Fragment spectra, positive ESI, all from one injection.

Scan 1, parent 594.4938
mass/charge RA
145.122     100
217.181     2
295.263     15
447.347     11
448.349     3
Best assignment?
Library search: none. Tentative formulas, best first: C32H68NO8+ 0.62. The first would be C32H64O8 as [M+NH4]+. Under C32H68NO8+: fragment formulas: 295.263 C19H35O2+, 145.122 C8H17O2+. Observed at 392 s.

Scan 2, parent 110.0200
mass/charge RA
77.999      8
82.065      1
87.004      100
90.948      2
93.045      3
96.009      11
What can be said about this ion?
Likely magnesium adduct ion: MgC2H4N3O+. Estimated probability 0.92. Observed at 392 s.

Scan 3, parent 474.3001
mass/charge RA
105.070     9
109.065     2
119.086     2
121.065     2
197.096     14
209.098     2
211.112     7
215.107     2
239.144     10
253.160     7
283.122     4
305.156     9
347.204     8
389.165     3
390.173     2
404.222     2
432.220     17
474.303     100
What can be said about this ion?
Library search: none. Formula: undetermined. Small ions: 121.065 C8H9O+, 119.086 C9H11+, 109.065 C7H9O+, 105.070 C8H9+. Observed at 396 s.

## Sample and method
Organism or sample type: Homo sapiens
Instrument: Q Exactive
Study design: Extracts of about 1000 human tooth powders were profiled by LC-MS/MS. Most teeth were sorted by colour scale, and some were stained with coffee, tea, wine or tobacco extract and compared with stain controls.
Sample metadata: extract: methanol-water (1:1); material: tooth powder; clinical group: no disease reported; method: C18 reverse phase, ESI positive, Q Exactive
Project: phase2 1000 teeth
